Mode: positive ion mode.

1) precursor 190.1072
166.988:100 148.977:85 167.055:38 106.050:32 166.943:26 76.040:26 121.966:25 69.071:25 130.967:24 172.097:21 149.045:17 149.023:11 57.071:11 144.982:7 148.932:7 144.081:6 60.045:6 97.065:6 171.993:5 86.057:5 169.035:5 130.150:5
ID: The ion is C8H16NO4+. Much of the strong signal is not assigned to this ion. RT = 402 s

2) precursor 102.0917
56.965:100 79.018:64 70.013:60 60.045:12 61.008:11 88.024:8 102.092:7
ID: Best ion formula, uncertain: C5H12NO+. Another ion of the same compound would help confirm this. Much of the strong signal is not assigned to this ion. RT = 407 s

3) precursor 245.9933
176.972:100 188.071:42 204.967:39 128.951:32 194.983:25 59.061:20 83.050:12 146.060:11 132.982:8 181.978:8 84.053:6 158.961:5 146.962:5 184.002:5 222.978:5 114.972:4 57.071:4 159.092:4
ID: Reads as inorganic or metal-containing ion. Estimated probability 0.80. RT = 405 s

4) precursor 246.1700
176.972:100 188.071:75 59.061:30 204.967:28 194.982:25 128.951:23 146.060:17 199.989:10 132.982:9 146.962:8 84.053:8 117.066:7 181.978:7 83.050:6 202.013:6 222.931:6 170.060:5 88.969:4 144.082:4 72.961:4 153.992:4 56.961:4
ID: Fragments with one fitting formula: 83.050 C5H7O+, 59.061 C2H7N2+. RT = 404 s

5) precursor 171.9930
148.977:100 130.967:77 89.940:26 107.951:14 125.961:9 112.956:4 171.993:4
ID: Reads as inorganic or metal-containing ion. Estimated probability 0.80. RT = 408 s

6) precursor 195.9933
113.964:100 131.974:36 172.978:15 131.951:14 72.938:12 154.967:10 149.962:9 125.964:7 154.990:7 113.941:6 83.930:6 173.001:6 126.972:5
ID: Reads as inorganic or metal-containing ion. Estimated probability 0.80. RT = 400 s

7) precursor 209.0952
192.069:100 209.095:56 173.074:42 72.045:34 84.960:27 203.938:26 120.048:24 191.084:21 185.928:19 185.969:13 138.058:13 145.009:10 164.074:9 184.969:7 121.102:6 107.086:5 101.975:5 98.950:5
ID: Neutral losses: NH3 to 192.069, H2O to 191.084, 2 H2O to 173.074. Formula candidates: C7H17N2O3S+ (34% of fragment height). Top candidate: [M+H]+ of C7H16N2O3S. If C7H17N2O3S+: fragments: 192.069 C7H14NO3S+, 191.084 C7H15N2O2S+, 173.074 C7H13N2OS+, 164.074 C6H14NO2S+, 138.058 C4H12NO2S+, 120.048 C4H10NOS+, 72.045 C3H6NO+. RT = 403 s

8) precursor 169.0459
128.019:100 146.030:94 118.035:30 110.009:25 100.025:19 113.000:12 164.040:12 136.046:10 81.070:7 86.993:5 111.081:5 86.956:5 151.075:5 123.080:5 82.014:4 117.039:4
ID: Likely magnesium adduct ion: MgC5H9N2O3+. A better scan would help confirm this. Estimated probability 0.91. RT = 400 s

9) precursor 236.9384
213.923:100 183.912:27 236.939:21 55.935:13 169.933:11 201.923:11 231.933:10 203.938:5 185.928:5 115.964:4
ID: Reads as inorganic or metal-containing ion. Estimated probability 0.80. RT = 403 s

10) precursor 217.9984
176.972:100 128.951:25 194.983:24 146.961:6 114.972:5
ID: Reads as inorganic or metal-containing ion. Estimated probability 0.80. RT = 404 s

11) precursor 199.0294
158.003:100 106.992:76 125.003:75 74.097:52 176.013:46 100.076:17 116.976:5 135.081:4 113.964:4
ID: No confident match or formula. RT = 407 s

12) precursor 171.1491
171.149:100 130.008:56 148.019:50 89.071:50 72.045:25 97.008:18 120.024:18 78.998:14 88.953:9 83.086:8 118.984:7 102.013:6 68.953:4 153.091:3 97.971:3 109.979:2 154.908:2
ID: The ion is C9H19N2O+. RT = 407 s

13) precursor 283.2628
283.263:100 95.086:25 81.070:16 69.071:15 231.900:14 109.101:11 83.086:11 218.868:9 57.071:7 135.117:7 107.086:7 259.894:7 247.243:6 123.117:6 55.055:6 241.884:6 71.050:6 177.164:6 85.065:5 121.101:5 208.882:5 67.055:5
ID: Ion C18H35O2+, likely [M+H]+ of C18H34O2; structure open. Estimated probability 0.70. RT = 403 s.
Peak formulas, by exact mass: 55.055 = C4H7+; 57.071 = C4H9+; 67.055 = C5H7+; 69.071 = C5H9+; 71.050 = C4H7O+; 81.070 = C6H9+; 83.086 = C6H11+; 85.065 = C5H9O+; 95.086 = C7H11+; 107.086 = C8H11+; 109.101 = C8H13+; 121.101 = C9H13+; 123.117 = C9H15+; 135.117 = C10H15+; 247.243 = C18H31+; 283.263 = C18H35O2+ (precursor)

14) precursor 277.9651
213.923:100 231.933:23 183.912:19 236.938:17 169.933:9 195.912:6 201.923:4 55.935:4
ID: Reads as inorganic or metal-containing ion. Estimated probability 0.80. RT = 400 s

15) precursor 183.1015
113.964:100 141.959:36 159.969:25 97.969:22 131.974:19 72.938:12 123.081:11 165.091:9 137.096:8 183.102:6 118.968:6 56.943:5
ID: Best ion formula, uncertain: C10H15O3+. The call may need more than this one scan. Much of the strong signal is not assigned to this ion. RT = 408 s

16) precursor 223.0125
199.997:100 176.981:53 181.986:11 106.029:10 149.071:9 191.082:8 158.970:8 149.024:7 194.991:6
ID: Reads as metal adduct ion. Estimated probability 0.66. RT = 405 s

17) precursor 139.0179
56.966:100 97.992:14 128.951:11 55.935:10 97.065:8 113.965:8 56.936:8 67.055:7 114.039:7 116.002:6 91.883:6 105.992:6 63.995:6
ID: Reads as inorganic or metal-containing ion. Estimated probability 0.80. RT = 400 s

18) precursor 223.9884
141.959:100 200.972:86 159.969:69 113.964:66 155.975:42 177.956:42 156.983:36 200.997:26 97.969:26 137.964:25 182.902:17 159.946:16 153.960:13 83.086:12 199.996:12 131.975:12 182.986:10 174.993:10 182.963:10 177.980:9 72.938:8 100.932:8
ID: Reads as inorganic or metal-containing ion. Estimated probability 0.80. RT = 399 s

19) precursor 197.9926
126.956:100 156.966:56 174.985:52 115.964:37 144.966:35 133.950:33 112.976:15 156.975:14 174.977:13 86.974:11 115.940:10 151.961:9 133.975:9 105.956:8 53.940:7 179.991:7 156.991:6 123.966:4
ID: Reads as inorganic or metal-containing ion. Estimated probability 0.80. RT = 405 s

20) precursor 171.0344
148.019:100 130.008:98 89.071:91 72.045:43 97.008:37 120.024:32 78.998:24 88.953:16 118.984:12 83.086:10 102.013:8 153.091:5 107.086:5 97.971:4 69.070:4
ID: Not annotated. RT = 406 s

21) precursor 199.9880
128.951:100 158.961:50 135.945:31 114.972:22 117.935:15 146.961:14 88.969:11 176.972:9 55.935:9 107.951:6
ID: Reads as inorganic or metal-containing ion. Estimated probability 0.80. RT = 406 s

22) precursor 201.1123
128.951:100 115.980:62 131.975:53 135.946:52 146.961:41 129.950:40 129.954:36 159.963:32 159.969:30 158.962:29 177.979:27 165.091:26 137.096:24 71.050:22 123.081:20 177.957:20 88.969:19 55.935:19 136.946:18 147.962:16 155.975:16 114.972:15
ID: Best ion formula, uncertain: C10H17O4+. Much of the strong signal is not assigned to this ion. RT = 407 s

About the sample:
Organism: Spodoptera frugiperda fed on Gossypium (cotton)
Instrument: Q Exactive
Preparation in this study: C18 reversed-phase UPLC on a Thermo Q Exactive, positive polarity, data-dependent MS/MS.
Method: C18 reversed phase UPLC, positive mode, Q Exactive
Material: larval faeces
Study: Massive Cotton pos gutcontent faeces
Repository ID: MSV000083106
